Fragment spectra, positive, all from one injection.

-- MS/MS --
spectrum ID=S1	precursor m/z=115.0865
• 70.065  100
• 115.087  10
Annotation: The ion is C5H11N2O+. Likely class: Carboxylic acids and derivatives. May be an in-source fragment. RT = 639 s CE 50.
Peaks: 70.065 C4H8N+ | 115.087 precursor

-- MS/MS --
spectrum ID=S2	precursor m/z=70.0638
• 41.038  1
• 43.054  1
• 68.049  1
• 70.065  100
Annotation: Tentative composition C4H8N+. RT = 643 s CE 50.
Peaks: 41.038 C3H5+ | 43.054 C3H7+ | 70.065 precursor

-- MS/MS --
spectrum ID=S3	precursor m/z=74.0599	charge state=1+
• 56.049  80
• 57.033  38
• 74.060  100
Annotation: The ion is C3H8NO+. May be an in-source fragment. RT = 641 s CE 50.
Peaks: 56.049 C3H6N+ | 57.033 C3H5O+ | 74.060 precursor

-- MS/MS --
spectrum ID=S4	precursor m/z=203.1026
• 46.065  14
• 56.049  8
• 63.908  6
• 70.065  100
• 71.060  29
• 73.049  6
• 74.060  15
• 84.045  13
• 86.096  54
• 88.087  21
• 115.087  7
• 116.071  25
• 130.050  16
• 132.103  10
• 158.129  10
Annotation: Likely formula C8H14N2O4 ([M+H]+, ion C8H15N2O4+). Likely class: Carboxylic acids and derivatives. The spectrum may be mixed. RT = 637 s CE 50.
Peaks: 46.065 C2H8N+ | 56.049 C3H6N+ | 70.065 C4H8N+ | 71.060 C3H7N2+ | 74.060 C3H8NO+ | 84.045 C4H6NO+ | 86.096 C5H12N+ | 115.087 C5H11N2O+ | 116.071 C5H10NO2+ | 130.050 C5H8NO3+ | 132.103 C6H14NO2+

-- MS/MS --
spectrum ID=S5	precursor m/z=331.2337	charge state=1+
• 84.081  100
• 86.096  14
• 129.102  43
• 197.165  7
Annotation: Tentatively Lys-Ala-Leu, CC(C)CC(NC(=O)C(C)NC(=O)C(N)CCCCN)C(=O)O or a related isomer (C15H30N4O4, [M+H]+). Likely class: Polypeptides. RT = 638 s CE 50.
Ranked candidates for C15H30N4O4 [M+H]+: Lys-Ala-Ile, CCC(C)C(NC(=O)C(C)NC(=O)C(N)CCCCN)C(=O)O (0.30) | Lys-Ala-Leu, CC(C)CC(NC(=O)C(C)NC(=O)C(N)CCCCN)C(=O)O (0.12) | Lys-Ile-Ala, CCC(C)C(NC(=O)C(N)CCCCN)C(=O)NC(C)C(=O)O (0.05) | other (0.53)
Peaks: 84.081 C5H10N+ | 86.096 C5H12N+ | 129.102 C6H13N2O+ | 197.165 C11H21N2O+

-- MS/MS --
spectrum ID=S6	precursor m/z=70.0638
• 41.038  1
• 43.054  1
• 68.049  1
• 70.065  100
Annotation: Tentative composition C4H8N+. RT = 638 s CE 50.
Peaks: 41.038 C3H5+ | 43.054 C3H7+ | 70.065 precursor

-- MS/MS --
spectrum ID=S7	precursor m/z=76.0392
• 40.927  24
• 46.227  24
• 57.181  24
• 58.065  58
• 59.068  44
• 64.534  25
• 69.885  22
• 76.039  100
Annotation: Tentative composition C2H6NO2+. Some main peaks are unassigned, so the spectrum may be mixed. RT = 639 s CE 50.

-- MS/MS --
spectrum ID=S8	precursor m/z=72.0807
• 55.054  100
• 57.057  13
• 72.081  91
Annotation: The ion is C4H10N+. May be an in-source fragment. RT = 640 s CE 50.
Peaks: 55.054 C4H7+ | 72.081 precursor

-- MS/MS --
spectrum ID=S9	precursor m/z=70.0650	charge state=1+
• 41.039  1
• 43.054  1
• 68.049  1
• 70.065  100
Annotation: The ion is C4H8N+. May be an in-source fragment. RT = 645 s CE 50.
Peaks: 41.039 C3H5+ | 43.054 C3H7+ | 70.065 precursor

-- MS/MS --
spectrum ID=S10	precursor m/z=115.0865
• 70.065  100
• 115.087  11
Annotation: The ion is C5H11N2O+. Likely class: Carboxylic acids and derivatives. May be an in-source fragment. RT = 645 s CE 50.
Peaks: 70.065 C4H8N+ | 115.087 precursor

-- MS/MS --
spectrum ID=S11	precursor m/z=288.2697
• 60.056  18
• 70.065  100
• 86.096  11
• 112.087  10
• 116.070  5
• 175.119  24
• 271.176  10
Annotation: Low-mass fragments fit 86.096 C5H12N+, 70.065 C4H8N+. The spectrum may be mixed. RT = 644 s CE 50.

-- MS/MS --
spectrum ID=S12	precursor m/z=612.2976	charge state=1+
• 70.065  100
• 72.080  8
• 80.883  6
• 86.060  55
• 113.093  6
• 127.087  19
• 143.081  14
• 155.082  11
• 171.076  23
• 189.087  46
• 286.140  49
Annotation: Tentative composition C26H42N7O10+. RT = 641 s CE 50.
Peaks: 70.065 C4H8N+ | 72.080 C4H10N+ | 86.060 C4H8NO+ | 127.087 C6H11N2O+ | 143.081 C6H11N2O2+ | 155.082 C7H11N2O2+ | 171.076 C7H11N2O3+ | 286.140 C12H20N3O5+

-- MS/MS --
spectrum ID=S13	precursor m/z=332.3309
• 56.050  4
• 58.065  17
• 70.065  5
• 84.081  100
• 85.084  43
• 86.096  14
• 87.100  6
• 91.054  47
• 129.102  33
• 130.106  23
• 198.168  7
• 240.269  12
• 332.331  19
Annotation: Likely Benzyl-dimethyl-tetradecylammonium, CCCCCCCCCCCCCC[N+](C)(C)Cc1ccccc1 or a close isomer (C23H42N, [M]+). Likely class: Benzene and substituted derivatives. The spectrum may be mixed. RT = 640 s CE 50.
Ranked candidates for C23H42N [M]+: Benzyl-dimethyl-tetradecylammonium, CCCCCCCCCCCCCC[N+](C)(C)Cc1ccccc1 (0.87) | other (0.13)
Peaks: 56.050 C3H6N+ | 58.065 C3H8N+ | 70.065 C4H8N+ | 84.081 C5H10N+ | 86.096 C5H12N+ | 91.054 C7H7+ | 240.269 C16H34N+ | 332.331 precursor

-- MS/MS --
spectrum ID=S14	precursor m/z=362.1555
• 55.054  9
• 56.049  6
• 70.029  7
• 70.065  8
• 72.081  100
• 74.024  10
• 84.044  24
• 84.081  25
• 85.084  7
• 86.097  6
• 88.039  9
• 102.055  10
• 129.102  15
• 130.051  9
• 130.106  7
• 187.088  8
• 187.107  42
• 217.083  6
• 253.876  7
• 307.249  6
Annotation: Tentatively Asp-Val-Glu, CC(C)C(NC(=O)C(N)CC(=O)O)C(=O)NC(CCC(=O)O)C(=O)O or a related isomer (C14H23N3O8, [M+H]+). RT = 644 s CE 50.
Ranked candidates for C14H23N3O8 [M+H]+: Val-Asp-Glu, CC(C)C(N)C(=O)NC(CC(=O)O)C(=O)NC(CCC(=O)O)C(=O)O (0.16) | Asp-Val-Glu, CC(C)C(NC(=O)C(N)CC(=O)O)C(=O)NC(CCC(=O)O)C(=O)O (0.09) | Val-Glu-Asp, CC(C)C(N)C(=O)NC(CCC(=O)O)C(=O)NC(CC(=O)O)C(=O)O (0.05) | CC(C)C(NC(=O)CC(N)C(=O)O)C(=O)NC(CCC(=O)O)C(=O)O (in silico) (0.03) | other (0.67)
Peaks: 55.054 C4H7+ | 56.049 C3H6N+ | 70.029 C3H4NO+ | 70.065 C4H8N+ | 72.081 C4H10N+ | 74.024 C2H4NO2+ | 84.044 C4H6NO+ | 84.081 C5H10N+ | 86.097 C5H12N+ | 88.039 C3H6NO2+ | 102.055 C4H8NO2+ | 129.102 C6H13N2O+ | 187.107 C8H15N2O3+

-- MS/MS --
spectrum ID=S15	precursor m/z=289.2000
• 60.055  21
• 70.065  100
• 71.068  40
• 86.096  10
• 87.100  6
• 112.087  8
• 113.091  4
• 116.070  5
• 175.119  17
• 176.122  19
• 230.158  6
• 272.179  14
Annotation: Low-mass fragments fit 112.087 C5H10N3+, 86.096 C5H12N+, 70.065 C4H8N+. The spectrum may be mixed. RT = 645 s CE 50.

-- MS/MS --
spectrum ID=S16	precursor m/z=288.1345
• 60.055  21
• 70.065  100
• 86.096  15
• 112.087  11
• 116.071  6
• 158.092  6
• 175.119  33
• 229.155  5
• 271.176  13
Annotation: Low-mass fragments fit 116.071 C5H10NO2+, 112.087 C5H10N3+, 86.096 C5H12N+, 70.065 C4H8N+. The spectrum may be mixed. RT = 645 s CE 50.

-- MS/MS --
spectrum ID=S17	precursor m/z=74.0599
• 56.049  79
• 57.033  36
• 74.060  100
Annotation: The ion is C3H8NO+. May be an in-source fragment. RT = 646 s CE 50.
Peaks: 56.049 C3H6N+ | 57.033 C3H5O+ | 74.060 precursor

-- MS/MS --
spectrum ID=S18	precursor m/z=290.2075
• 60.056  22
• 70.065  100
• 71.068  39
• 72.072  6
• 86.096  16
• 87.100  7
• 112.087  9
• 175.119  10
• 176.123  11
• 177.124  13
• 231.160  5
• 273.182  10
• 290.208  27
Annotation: Low-mass fragments fit 112.087 C5H10N3+, 86.096 C5H12N+, 70.065 C4H8N+. RT = 646 s CE 50.

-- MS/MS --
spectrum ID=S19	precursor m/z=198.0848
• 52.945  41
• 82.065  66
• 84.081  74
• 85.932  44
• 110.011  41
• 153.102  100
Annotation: The ion is C6H13N3NaO3+. Another ion of the same compound would help confirm this. Some main peaks are unassigned, so the spectrum may be mixed. RT = 645 s CE 50.

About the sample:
Source: Escherichia coli
Instrument: Thermo Orbitrap Exploris 240
Sample metadata: strain: clinical isolate; time: 2 h; material: culture supernatant; dose: 4x MIC
Study: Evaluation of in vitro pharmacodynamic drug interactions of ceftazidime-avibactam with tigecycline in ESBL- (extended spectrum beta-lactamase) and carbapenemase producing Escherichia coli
